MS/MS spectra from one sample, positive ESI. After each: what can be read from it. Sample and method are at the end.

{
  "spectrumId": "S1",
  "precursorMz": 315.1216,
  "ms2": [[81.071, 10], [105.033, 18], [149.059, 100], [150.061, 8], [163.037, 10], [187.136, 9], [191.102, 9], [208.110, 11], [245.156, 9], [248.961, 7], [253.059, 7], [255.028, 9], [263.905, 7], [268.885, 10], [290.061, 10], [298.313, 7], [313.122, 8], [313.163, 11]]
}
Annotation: Ion formula probably C18H19O5+. This scan alone may not settle the call. RT 373 s.

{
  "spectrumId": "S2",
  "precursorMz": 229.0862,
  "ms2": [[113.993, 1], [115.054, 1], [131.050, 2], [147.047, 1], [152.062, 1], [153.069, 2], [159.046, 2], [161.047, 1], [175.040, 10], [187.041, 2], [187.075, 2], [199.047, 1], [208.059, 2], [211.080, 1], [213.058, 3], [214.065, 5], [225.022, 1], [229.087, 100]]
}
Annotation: The ion is C14H13O3+. RT 356 s.

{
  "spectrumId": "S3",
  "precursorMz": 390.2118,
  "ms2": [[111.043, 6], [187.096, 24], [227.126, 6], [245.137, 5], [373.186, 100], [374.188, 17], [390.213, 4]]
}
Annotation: Likely formula C18H28O8 ([M+NH4]+, ion C18H32NO8+). This scan alone may not settle the call. Estimated probability 0.88. RT 314 s.
Assigned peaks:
- 111.043 C6H7O2+
- 187.096 C9H15O4+
- 373.186 C18H29O8+ loss of NH3
- 390.213 C18H32NO8+ precursor

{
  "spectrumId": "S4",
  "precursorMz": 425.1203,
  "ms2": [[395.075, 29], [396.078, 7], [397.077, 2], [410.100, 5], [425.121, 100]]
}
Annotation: Likely formula C21H22O8 ([M+Na]+, ion C21H22NaO8+). This scan alone may not settle the call. Estimated probability 0.83. RT 314 s.
Assigned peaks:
- 395.075 C19H16NaO8+ loss of C2H6
- 425.121 C21H22NaO8+ precursor

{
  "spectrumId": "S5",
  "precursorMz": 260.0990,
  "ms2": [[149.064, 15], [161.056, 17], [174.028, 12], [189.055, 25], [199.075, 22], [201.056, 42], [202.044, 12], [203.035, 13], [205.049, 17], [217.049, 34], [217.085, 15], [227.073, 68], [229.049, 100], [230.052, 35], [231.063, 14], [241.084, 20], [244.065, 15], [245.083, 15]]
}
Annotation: Unknown. RT 345 s.

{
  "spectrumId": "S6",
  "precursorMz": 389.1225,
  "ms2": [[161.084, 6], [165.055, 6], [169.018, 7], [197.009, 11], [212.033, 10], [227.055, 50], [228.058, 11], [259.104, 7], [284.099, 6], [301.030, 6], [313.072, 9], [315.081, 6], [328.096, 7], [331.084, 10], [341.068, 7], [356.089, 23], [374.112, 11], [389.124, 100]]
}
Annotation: Ion formula probably C20H21O8+. RT 335 s.

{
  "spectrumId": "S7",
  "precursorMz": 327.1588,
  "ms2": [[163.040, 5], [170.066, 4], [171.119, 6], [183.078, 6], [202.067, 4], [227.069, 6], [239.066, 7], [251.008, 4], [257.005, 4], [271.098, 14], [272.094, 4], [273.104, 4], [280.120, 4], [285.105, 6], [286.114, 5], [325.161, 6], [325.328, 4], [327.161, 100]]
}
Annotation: The ion is C20H23O4+. This scan alone may not settle the call. RT 333 s.

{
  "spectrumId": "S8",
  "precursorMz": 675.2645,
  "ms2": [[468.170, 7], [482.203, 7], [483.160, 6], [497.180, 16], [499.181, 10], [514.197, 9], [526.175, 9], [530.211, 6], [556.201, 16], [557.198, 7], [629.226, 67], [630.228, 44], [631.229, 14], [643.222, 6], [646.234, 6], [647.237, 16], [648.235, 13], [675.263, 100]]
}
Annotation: Ion formula probably C39H39N4O5S+. Estimated probability 0.58. RT 328 s.
Assigned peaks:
- 468.170 C31H22N3O2+
- 483.160 C33H23O4+
- 514.197 C33H28N3OS+
- 526.175 C33H24N3O4+
- 556.201 C38H26N3O2+
- 557.198 C37H25N4O2+
- 630.228 C37H34N4O4S+•
- 675.263 C39H39N4O5S+ precursor

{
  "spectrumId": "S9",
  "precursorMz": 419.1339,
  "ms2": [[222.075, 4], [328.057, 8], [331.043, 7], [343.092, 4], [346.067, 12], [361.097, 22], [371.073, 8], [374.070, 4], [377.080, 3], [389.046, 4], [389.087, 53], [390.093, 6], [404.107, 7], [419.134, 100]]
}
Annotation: Likely formula C21H22O9 ([M+H]+, ion C21H23O9+). Estimated probability 0.90. RT 341 s.
Chance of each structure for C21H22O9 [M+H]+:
- 7-Hydroxy-3,3',4',5,6,8-hexamethoxyflavone, COc1ccc(-c2oc3c(OC)c(O)c(OC)c(OC)c3c(=O)c2OC)cc1OC (0.04)
- 6-Hydroxy-3,3',4',5,7,8-hexamethoxyflavone, COc1ccc(-c2oc3c(OC)c(OC)c(O)c(OC)c3c(=O)c2OC)cc1OC (0.03)
- Natsudaidain, COc1ccc(-c2oc3c(OC)c(OC)c(OC)c(OC)c3c(=O)c2O)cc1OC (0.03)
- not listed (0.90)
Assigned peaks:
- 328.057 C17H12O7+•
- 346.067 C17H14O8+•
- 389.087 C19H17O9+ loss of C2H6
- 419.134 C21H23O9+ precursor

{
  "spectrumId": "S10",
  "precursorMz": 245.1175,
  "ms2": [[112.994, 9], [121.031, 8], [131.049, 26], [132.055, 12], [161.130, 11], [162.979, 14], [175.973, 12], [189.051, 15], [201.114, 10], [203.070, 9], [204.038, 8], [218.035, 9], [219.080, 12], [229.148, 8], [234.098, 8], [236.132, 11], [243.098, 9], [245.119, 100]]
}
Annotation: Tentatively Osthole, COc1ccc2ccc(=O)oc2c1CC=C(C)C or a related isomer (C15H16O3, [M+H]+). RT 340 s.

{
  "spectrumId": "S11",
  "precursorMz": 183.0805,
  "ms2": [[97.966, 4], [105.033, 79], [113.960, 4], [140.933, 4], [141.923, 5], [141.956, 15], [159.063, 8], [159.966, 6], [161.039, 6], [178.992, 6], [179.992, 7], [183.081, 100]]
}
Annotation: Likely Benzophenone, O=C(c1ccccc1)c1ccccc1 (C13H10O, [M+H]+). Estimated probability 0.90. RT 339 s.
Chance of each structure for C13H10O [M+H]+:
- Benzophenone, O=C(c1ccccc1)c1ccccc1 (0.90)
- not listed (0.10)
Assigned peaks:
- 105.033 C7H5O+ benzoyl
- 183.081 C13H11O+ precursor

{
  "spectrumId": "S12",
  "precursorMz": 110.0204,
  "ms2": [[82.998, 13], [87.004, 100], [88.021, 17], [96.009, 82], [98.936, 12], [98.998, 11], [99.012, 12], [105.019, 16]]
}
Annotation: Reads as magnesium adduct ion (MgC2H4N3O+). This scan alone may not settle the call. Estimated probability 0.90. RT 311 s.

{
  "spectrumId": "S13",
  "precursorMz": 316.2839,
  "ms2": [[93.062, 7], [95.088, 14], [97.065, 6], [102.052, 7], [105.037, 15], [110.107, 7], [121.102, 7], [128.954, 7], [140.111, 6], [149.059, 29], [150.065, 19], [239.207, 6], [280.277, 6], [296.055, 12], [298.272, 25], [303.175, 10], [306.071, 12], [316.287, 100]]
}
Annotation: Low-mass fragments fit 97.065 C6H9O+. RT 360 s.

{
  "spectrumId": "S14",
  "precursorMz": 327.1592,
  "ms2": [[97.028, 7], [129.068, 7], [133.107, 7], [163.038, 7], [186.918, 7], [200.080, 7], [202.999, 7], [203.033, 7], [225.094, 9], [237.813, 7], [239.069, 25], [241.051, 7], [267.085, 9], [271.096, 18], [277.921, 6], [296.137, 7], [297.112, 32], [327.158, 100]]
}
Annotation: Likely formula C20H22O4 ([M+H]+, ion C20H23O4+). RT 363 s.

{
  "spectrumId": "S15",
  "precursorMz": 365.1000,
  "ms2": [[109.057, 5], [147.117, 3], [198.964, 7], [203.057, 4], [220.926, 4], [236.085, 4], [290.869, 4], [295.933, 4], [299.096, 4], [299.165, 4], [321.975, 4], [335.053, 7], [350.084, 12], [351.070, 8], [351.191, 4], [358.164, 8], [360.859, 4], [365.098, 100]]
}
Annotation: Ion formula probably C19H18NaO6+. RT 319 s.

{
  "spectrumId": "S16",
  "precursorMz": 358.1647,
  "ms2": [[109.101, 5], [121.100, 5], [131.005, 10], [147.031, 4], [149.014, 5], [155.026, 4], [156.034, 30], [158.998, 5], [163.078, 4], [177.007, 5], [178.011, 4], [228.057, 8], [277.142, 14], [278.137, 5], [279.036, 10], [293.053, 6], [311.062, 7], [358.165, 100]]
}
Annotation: Ion formula probably C20H24NO5+. This scan alone may not settle the call. RT 375 s.

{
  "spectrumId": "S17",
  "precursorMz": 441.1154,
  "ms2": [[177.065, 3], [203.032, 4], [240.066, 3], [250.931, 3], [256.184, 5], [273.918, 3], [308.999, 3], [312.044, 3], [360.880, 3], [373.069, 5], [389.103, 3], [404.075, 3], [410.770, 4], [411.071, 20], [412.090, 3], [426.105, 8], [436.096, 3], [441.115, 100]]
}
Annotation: Ion formula probably C21H22NaO9+. This scan alone may not settle the call. RT 339 s.

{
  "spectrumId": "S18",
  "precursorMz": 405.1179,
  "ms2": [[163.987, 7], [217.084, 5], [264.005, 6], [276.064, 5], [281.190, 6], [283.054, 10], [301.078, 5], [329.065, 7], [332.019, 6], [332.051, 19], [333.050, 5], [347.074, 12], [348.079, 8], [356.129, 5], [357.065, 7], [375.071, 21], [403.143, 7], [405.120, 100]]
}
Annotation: Ion formula probably C20H21O9+. This scan alone may not settle the call. RT 359 s.

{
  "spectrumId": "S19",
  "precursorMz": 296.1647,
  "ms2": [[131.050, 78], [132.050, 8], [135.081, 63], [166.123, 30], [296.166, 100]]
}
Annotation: Likely formula C19H21NO2 ([M+H]+, ion C19H22NO2+). This scan alone may not settle the call. Estimated probability 0.85. RT 343 s.
Chance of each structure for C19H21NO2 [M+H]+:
- Herclavine, COc1ccc(CCN(C)C(=O)C=Cc2ccccc2)cc1 (0.34)
- CC(NC(=O)C=Cc1ccccc1)=C1C(=O)CC2C1C2(C)C (0.05)
- not listed (0.61)
Assigned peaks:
- 131.050 C9H7O+
- 135.081 C9H11O+
- 166.123 C10H16NO+
- 296.166 C19H22NO2+ precursor

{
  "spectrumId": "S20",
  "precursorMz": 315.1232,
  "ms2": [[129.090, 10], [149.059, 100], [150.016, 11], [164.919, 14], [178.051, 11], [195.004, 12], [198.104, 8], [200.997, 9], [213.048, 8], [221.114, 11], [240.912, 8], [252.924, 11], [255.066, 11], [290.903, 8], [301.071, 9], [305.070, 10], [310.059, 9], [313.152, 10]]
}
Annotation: Ion formula probably C18H19O5+. This scan alone may not settle the call. RT 325 s.

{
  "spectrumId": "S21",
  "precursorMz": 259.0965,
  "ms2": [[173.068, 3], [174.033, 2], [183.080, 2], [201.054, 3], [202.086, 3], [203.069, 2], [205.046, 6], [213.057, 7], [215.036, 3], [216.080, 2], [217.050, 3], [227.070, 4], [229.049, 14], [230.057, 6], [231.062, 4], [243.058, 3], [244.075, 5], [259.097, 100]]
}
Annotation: The ion is C15H15O4+. RT 324 s.

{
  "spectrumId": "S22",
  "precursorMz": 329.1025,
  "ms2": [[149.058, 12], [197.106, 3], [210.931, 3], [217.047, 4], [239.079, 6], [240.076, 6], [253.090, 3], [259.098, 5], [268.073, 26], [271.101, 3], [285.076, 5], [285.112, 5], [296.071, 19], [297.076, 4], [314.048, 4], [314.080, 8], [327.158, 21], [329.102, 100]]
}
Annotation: Likely formula C18H16O6 ([M+H]+, ion C18H17O6+). RT 365 s.

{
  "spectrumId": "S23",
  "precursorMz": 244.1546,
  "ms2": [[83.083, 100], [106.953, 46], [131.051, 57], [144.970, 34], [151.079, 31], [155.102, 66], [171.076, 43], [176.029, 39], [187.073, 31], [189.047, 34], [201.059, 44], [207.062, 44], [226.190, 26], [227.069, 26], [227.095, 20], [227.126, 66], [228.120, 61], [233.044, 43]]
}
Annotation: Ion formula probably C12H22NO4+. Some main peaks are unassigned, so the spectrum may be mixed. RT 351 s.

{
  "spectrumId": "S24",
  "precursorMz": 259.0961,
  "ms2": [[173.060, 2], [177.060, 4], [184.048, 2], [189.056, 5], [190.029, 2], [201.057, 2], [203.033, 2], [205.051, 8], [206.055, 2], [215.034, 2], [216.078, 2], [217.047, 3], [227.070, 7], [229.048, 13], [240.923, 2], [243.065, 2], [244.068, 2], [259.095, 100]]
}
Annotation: Neutral losses: CH4O to 227.070, C4H8 to 203.033. RT 363 s.

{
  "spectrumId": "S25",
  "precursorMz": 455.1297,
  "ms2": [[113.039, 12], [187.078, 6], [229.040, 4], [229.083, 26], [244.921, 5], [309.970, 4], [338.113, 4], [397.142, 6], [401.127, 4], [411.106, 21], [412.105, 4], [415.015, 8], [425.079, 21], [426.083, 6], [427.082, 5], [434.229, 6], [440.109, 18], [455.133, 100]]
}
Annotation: Ion formula probably C22H24NaO9+. This scan alone may not settle the call. RT 330 s.

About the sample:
Source: Citrus sinensis
MS platform: maXis 4G
Preparation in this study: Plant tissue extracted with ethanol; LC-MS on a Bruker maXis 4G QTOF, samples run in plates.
Strain: Valencia
Genotype: rootstock: Swingle
Health: Unclassified
Hlb disease rating: 2.5
Material: Leaf
Title: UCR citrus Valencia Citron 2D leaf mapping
